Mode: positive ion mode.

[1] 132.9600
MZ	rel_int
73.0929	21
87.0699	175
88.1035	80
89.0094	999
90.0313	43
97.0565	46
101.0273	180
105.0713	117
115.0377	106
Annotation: Reads as inorganic or metal-containing ion. This scan alone may not settle the call. Confidence 0.78. Retention 7.6 min.

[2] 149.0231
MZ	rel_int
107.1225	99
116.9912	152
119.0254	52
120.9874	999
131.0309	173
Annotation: Ion formula probably C8H5O3+. This scan alone may not settle the call. Much of the strong signal is not assigned to this ion. Retention 7.6 min.

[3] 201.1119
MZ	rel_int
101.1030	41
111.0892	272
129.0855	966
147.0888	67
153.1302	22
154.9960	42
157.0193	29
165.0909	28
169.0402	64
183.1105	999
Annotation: Ion formula probably C10H17O4+. This scan alone may not settle the call. Much of the strong signal is not assigned to this ion. Retention 7.6 min.

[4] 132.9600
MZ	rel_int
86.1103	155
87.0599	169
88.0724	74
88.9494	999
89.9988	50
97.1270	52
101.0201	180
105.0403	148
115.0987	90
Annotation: Reads as inorganic or metal-containing ion. This scan alone may not settle the call. Confidence 0.78. Retention 7.6 min.

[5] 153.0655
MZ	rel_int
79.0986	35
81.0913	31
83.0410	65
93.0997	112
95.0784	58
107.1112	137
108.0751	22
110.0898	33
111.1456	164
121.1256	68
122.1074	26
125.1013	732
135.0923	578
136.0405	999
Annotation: [M+H]+ of C7H8N2O2; a weak lead is N1-Methyl-4-pyridone-3-carboxamide, Cn1ccc(=O)c(C(N)=O)c1 or something close to it. Much of the strong signal is not assigned to this ion. Retention 7.6 min.

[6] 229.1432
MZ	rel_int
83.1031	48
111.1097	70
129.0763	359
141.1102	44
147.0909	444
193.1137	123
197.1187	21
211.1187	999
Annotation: Composition C12H21O4+; not identified further. This scan alone may not settle the call. Much of the strong signal is not assigned to this ion. Retention 7.6 min.

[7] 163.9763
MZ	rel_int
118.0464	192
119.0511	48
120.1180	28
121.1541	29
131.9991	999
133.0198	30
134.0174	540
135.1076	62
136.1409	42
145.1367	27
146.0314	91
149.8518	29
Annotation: Reads as inorganic or metal-containing ion. This scan alone may not settle the call. Confidence 0.75. Retention 7.6 min.

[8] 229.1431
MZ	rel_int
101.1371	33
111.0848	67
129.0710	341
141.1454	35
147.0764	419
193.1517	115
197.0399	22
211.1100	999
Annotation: Ion formula probably C12H21O4+. This scan alone may not settle the call. Much of the strong signal is not assigned to this ion. Retention 7.6 min.

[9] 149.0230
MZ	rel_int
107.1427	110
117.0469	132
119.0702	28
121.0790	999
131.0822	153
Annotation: Ion formula probably C8H5O3+. This scan alone may not settle the call. Much of the strong signal is not assigned to this ion. Retention 7.6 min.

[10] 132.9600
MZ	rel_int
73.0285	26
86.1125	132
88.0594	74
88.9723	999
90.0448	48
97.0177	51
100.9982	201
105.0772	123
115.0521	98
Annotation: Reads as inorganic or metal-containing ion. This scan alone may not settle the call. Confidence 0.78. Retention 7.6 min.

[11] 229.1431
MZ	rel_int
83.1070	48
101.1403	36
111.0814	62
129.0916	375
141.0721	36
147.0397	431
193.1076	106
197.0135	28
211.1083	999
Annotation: Ion formula probably C12H21O4+. This scan alone may not settle the call. Much of the strong signal is not assigned to this ion. Retention 7.6 min.

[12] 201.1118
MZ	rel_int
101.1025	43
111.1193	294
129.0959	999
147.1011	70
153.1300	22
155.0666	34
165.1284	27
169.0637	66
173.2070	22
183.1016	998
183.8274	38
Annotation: Ion formula probably C10H17O4+. This scan alone may not settle the call. Much of the strong signal is not assigned to this ion. Retention 7.6 min.

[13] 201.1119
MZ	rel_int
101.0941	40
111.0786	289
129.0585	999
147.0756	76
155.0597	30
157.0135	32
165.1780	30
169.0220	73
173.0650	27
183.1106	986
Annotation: Ion formula probably C10H17O4+. This scan alone may not settle the call. Much of the strong signal is not assigned to this ion. Retention 7.6 min.

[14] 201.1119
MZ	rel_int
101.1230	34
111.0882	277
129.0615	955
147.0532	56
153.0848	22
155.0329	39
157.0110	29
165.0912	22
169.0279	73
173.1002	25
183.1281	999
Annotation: Ion formula probably C10H17O4+. This scan alone may not settle the call. Much of the strong signal is not assigned to this ion. Retention 7.6 min.

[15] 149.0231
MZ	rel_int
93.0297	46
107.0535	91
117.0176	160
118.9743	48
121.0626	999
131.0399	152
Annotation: Ion formula probably C8H5O3+. This scan alone may not settle the call. Much of the strong signal is not assigned to this ion. Retention 7.6 min.

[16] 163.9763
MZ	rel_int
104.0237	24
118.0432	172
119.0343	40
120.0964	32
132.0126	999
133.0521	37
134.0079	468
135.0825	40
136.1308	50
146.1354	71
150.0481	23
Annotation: Reads as inorganic or metal-containing ion. This scan alone may not settle the call. Confidence 0.77. Retention 7.6 min.

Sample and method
Mass spectrometer: LTQ Orbitrap Velos (Thermo Scientific)
Study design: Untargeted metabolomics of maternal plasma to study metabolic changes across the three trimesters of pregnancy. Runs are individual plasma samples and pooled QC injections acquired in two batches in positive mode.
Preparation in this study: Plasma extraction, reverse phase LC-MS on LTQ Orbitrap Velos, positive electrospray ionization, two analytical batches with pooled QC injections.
Run type: pooled QC
Dataset: MetaboLights MTBLS146 - GNPS Pregnancy-Induced Metabolic Phenotype Variations in Maternal Plasma
